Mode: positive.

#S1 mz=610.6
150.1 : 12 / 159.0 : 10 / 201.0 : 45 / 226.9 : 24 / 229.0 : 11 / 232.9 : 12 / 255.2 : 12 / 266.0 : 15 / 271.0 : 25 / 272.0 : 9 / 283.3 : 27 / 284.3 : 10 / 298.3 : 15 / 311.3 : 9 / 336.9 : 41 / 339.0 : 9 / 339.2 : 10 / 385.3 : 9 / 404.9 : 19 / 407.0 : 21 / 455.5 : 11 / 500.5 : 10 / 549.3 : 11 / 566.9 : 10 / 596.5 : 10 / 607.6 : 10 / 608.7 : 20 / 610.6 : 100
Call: Likely inorganic or metal-containing ion. Observed at 648 s.

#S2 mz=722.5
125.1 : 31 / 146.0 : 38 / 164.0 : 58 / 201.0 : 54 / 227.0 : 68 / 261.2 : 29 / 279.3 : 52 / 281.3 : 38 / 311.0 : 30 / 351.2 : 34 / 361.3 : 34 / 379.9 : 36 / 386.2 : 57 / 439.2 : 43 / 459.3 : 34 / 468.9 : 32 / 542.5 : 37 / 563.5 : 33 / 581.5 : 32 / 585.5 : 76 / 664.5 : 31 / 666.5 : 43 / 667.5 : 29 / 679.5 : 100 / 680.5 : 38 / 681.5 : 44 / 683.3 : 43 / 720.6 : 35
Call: Best ion formula, uncertain: C39H74NNaO7P+. This ion alone may not settle the call. Observed at 590 s.

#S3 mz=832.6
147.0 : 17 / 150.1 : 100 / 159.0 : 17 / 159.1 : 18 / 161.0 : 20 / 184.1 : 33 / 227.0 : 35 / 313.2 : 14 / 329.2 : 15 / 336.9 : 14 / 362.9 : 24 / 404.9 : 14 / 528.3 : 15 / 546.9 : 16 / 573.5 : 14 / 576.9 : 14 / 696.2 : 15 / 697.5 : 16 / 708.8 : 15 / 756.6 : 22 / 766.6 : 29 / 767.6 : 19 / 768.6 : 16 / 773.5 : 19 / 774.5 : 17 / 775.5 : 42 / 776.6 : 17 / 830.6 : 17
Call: A weak lead: PC 40:7, C48H82NO8P, [M+H]+. Observed at 611 s.

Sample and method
Organism or sample type: Homo sapiens
Instrument: maXis
Method: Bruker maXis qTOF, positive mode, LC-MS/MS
Extract: ethyl acetate then methanol
Material: sputum
Clinical group: cystic fibrosis
Title: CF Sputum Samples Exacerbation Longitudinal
